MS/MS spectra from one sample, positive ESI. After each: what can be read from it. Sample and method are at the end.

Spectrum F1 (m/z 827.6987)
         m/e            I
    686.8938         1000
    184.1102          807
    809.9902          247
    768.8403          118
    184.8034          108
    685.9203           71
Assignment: Best ion formula, uncertain: C48H96N2O6P+. Some main peaks are unassigned, so the spectrum may be mixed. Observed at 62.6 min.

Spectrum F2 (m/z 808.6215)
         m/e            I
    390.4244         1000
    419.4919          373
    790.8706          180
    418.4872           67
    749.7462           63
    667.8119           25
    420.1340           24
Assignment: Best ion formula, uncertain: C47H87NO7P+. This scan alone may not settle the call. Observed at 62.4 min.

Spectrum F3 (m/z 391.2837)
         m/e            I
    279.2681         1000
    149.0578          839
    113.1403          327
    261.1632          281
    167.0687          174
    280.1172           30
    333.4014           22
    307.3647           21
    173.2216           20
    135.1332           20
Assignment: Best ion formula, uncertain: C24H39O4+. This scan alone may not settle the call. Observed at 62.5 min.

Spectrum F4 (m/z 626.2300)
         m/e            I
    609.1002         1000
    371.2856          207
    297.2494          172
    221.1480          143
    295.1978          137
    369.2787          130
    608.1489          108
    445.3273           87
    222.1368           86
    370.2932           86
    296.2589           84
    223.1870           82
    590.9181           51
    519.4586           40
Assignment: Likely siloxane background ion. This scan alone may not settle the call. Observed at 62.3 min.

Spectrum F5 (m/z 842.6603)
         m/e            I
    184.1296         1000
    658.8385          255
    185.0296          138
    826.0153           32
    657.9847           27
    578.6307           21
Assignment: Best ion formula, uncertain: C48H93NO8P+. This scan alone may not settle the call. Some main peaks are unassigned, so the spectrum may be mixed. Observed at 62.7 min.

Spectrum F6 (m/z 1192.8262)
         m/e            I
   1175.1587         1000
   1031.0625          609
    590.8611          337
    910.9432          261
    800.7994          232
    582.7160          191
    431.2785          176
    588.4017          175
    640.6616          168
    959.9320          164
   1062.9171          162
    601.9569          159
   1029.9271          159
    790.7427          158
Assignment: Best ion formula, uncertain: C60H110N11O13+. Observed at 62.6 min.

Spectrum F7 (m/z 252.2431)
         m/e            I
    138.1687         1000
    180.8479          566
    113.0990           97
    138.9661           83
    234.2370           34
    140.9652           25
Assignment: The ion is C15H30N3+. This scan alone may not settle the call. Some main peaks are unassigned, so the spectrum may be mixed. Observed at 62.6 min.

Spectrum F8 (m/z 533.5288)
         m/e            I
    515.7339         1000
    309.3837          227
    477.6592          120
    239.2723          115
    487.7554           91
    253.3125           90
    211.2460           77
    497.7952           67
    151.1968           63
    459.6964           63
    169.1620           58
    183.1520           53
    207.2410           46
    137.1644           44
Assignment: The ion is C36H69O2+. This scan alone may not settle the call. Some main peaks are unassigned, so the spectrum may be mixed. Observed at 62.4 min.

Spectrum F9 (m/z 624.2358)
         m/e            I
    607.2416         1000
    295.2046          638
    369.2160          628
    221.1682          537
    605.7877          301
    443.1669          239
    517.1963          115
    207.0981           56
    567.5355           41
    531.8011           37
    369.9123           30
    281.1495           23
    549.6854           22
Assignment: Likely siloxane background ion. This scan alone may not settle the call. Observed at 62.3 min.

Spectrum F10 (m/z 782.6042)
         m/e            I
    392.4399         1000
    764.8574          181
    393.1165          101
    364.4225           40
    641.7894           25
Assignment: Likely the lipid PE 40:2 (C45H86NO8P, [M+H-H2O]+). Observed at 62.7 min.

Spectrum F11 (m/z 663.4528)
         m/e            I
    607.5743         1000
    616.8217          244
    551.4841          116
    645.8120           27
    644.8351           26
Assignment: The ion is C42H64O4P+. This scan alone may not settle the call. Some main peaks are unassigned, so the spectrum may be mixed. Observed at 62.5 min.

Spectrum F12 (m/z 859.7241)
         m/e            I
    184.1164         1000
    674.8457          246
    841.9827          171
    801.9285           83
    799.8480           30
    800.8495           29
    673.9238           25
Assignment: Best ion formula, uncertain: C49H100N2O7P+. This scan alone may not settle the call. Some main peaks are unassigned, so the spectrum may be mixed. Observed at 62.5 min.

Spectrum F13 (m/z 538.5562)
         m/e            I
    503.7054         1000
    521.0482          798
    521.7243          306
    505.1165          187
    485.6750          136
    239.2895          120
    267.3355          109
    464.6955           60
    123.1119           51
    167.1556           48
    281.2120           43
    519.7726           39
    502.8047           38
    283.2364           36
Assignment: Best ion formula, uncertain: C35H72NO2+. This scan alone may not settle the call. Observed at 62.2 min.

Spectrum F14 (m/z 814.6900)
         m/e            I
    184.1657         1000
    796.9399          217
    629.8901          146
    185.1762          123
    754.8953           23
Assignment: Best ion formula, uncertain: C51H92NO6+. Some main peaks are unassigned, so the spectrum may be mixed. Observed at 62.5 min.

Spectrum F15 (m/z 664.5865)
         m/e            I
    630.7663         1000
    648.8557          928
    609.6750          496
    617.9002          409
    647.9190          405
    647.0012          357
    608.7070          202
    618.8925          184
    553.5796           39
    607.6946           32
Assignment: Best ion formula, uncertain: C41H78NO5+. This scan alone may not settle the call. Observed at 62.6 min.

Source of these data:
Species: Homo sapiens
Acquired on: LTQ Orbitrap Velos
Study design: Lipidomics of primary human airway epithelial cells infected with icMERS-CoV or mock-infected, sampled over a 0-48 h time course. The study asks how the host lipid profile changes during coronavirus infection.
Sample: time: 36 h; treatment: icMERS-CoV infection; method: lipidomics LC-MS/MS positive mode, HSS T3 column, LTQ Orbitrap Velos; material: primary human airway epithelial cells
Title: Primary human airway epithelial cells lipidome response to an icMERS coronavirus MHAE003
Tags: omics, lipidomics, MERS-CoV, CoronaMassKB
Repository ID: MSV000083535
